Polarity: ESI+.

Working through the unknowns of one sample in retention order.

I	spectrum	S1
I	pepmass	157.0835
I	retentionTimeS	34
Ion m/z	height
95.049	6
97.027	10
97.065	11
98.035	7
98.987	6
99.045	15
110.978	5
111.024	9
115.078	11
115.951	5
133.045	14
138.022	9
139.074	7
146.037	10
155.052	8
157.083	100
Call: Composition C6H14NaO3+; not identified further. Another ion of the same compound would help confirm this.

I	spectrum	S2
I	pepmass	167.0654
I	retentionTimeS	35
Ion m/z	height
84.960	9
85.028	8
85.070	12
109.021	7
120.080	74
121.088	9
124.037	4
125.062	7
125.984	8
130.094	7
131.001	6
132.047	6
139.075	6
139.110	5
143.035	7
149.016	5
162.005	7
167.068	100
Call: Fragments with one fitting formula: 85.028 C4H5O2+.

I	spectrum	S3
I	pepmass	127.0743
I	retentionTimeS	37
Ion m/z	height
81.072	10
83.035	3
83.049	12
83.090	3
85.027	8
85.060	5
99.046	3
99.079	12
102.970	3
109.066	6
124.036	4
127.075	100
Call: Precursor loses CO to 99.079, C3H6 to 85.027.

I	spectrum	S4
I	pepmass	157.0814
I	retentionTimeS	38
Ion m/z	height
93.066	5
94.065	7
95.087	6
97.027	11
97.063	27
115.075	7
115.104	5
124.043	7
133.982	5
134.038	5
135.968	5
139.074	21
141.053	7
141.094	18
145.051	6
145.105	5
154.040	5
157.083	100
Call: Precursor loses CH2O2 + H2O to 93.066.

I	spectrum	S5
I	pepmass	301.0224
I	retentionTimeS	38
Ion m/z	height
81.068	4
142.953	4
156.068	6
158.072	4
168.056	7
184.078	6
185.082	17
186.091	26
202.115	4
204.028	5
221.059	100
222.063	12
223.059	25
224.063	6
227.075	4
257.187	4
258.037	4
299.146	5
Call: Ranked ion formulas (unconfirmed): C12H14ClN2OS2+ (36% of fragment height).

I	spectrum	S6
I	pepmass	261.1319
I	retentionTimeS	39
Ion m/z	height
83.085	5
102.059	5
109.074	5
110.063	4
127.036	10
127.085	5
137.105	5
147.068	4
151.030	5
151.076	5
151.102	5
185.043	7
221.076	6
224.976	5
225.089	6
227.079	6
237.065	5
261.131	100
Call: Best ion formula, uncertain: C10H22NaO6+. Another ion of the same compound would help confirm this.

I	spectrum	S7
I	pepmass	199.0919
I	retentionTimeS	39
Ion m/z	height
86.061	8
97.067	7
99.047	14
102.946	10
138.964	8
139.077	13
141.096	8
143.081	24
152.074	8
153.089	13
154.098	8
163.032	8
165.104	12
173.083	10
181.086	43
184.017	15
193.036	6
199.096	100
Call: Precursor loses H2S to 165.104.

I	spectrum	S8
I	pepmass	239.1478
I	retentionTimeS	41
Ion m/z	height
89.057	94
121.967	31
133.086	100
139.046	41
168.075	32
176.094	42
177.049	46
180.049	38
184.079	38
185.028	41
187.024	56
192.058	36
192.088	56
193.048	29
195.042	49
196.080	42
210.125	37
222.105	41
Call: Composition C10H23O6+; not identified further. This scan alone may not settle the call. Some main peaks are unassigned, so the spectrum may be mixed.

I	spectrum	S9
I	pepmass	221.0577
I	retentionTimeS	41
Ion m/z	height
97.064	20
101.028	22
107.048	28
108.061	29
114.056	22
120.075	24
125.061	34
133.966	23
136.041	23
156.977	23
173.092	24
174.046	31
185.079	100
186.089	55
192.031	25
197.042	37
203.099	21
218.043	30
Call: Fragments with one fitting formula: 173.092 C7H13N2O3+.

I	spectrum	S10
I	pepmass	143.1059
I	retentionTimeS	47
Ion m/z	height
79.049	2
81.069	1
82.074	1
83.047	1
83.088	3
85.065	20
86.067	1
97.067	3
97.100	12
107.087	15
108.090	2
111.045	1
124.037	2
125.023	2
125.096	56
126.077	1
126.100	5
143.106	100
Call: Likely formula C8H14O2 ([M+H]+, ion C8H15O2+). This scan alone may not settle the call. Confidence 0.78.
Assigned peaks: 85.065 = C5H9O+ (C3H6O lost); 97.100 = C7H13+ (CH2O2 lost); 125.096 = C8H13O+ (H2O lost); 143.106 = precursor
Structure candidates for C8H14O2 [M+H]+, most likely first: CCCC1CCCC(=O)O1: 0.26; gamma-Octanolactone, CCCCC1CCC(=O)O1: 0.08; 4-butyloxolan-2-one, CCCCC1COC(=O)C1: 0.06; not listed: 0.60

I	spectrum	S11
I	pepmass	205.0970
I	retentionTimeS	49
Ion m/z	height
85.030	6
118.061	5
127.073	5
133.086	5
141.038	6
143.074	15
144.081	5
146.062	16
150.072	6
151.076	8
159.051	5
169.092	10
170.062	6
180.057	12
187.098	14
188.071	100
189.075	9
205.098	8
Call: Likely formula C11H12N2O2 ([M+H]+, ion C11H13N2O2+). Confidence 0.86.
Assigned peaks: 144.081 = C10H10N+ (CH3NO2 lost); 188.071 = C11H10NO2+ (NH3 lost); 205.098 = precursor
Structure candidates for C11H12N2O2 [M+H]+, most likely first: Tryptophan, NC(Cc1c[nH]c2ccccc12)C(=O)O: 0.22; 2-(1H-indol-3-ylmethylamino)acetic acid, O=C(O)CNCc1c[nH]c2ccccc12: 0.07; not listed: 0.71

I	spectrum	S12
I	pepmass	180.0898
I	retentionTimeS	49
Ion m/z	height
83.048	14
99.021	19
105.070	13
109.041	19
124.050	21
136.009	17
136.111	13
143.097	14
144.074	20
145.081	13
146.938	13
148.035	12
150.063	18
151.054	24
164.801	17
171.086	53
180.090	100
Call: Fragments with one fitting formula: 105.070 C8H9+.

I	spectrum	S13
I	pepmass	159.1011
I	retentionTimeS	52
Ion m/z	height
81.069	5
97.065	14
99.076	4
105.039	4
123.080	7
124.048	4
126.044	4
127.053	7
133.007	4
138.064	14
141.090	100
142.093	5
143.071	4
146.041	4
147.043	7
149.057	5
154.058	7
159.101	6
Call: Best ion formula, uncertain: C8H15O3+. Confidence 0.86.
Assigned peaks: 97.065 = C6H9O+ (C2H6O2 lost); 123.080 = C8H11O+ (2 H2O lost); 141.090 = C8H13O2+ (H2O lost); 159.101 = precursor

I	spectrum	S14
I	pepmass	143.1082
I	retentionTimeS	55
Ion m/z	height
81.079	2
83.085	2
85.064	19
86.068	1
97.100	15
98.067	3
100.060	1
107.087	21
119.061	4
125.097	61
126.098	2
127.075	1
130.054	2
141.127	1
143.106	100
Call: Precursor loses H2O to 125.097, 2 H2O to 107.087. Fragments with one fitting formula: 125.097 C8H13O+.

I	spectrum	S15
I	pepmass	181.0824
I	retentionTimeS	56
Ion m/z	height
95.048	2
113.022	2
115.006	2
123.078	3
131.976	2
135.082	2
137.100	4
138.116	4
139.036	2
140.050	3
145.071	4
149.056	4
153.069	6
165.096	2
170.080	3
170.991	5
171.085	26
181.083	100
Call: Precursor loses CH4O to 149.056.

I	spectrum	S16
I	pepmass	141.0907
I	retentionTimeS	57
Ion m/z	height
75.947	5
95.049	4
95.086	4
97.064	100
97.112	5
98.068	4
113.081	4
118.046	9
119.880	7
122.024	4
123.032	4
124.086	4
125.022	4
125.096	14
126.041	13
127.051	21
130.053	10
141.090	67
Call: Composition C8H13O2+; not identified further. This scan alone may not settle the call. Confidence 0.94.
Assigned peaks: 95.086 = C7H11+ (CH2O2 lost); 97.064 = C6H9O+ (C2H4O lost); 141.090 = precursor

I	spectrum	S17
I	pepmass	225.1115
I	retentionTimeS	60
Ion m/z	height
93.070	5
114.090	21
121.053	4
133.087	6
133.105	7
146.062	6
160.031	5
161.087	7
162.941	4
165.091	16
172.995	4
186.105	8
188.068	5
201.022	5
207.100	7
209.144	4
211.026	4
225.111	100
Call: Best ion formula, uncertain: C12H17O4+. This scan alone may not settle the call.

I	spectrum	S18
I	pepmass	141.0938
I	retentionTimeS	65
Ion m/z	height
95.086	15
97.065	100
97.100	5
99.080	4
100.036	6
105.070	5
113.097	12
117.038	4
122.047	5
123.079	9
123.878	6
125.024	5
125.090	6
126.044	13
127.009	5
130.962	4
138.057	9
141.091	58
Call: Best ion formula, uncertain: C8H13O2+. Confidence 0.79.
Assigned peaks: 97.065 = C6H9O+ (C2H4O lost); 97.100 = C7H13+ (CO2 lost); 99.080 = C6H11O+ (C2H2O lost); 105.070 = C8H9+ (2 H2O lost); 141.091 = precursor

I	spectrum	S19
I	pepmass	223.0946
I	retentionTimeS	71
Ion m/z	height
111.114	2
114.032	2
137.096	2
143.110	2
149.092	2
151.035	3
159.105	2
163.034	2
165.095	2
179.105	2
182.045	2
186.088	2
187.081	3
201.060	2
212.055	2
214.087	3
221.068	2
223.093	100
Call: Best ion formula, uncertain: C10H16NaO4+. This scan alone may not settle the call.

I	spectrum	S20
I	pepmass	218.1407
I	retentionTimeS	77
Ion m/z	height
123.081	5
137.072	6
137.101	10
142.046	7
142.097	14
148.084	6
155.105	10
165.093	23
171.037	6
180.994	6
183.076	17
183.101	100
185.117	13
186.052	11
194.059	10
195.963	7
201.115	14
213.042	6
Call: Precursor loses NH3 to 201.115.

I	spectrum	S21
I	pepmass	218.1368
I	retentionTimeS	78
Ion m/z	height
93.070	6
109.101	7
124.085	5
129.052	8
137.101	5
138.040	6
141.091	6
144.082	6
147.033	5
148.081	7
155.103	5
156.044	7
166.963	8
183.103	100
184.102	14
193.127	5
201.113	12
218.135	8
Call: Fragments with one fitting formula: 141.091 C8H13O2+.

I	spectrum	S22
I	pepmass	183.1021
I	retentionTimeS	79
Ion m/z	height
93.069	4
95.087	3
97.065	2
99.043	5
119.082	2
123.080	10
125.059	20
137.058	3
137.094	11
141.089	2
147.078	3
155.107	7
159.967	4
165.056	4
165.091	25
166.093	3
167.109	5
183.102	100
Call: Composition C10H15O3+; not identified further. This scan alone may not settle the call. Confidence 0.98.
Assigned peaks: 97.065 = C6H9O+ (C4H6O2 lost); 99.043 = C5H7O2+ (C5H8O lost); 123.080 = C8H11O+ (C2H4O2 lost); 125.059 = C7H9O2+ (C3H6O lost); 155.107 = C9H15O2+ (CO lost); 165.091 = C10H13O2+ (H2O lost); 183.102 = precursor

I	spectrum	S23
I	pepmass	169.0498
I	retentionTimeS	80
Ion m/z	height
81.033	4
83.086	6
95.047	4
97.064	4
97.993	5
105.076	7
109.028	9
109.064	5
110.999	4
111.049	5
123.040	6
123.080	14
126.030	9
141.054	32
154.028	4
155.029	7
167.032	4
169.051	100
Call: Likely formula C8H8O4 ([M+H]+, ion C8H9O4+).

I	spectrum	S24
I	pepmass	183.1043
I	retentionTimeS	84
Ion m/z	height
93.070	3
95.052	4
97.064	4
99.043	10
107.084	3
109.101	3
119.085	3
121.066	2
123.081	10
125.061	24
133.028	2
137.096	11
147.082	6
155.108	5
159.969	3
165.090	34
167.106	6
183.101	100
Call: Precursor loses CO to 155.108.

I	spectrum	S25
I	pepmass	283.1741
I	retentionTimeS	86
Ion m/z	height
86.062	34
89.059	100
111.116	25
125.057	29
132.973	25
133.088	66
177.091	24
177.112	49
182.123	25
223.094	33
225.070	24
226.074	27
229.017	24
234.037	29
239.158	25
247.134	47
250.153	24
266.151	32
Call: Composition C12H27O7+; not identified further. This scan alone may not settle the call.
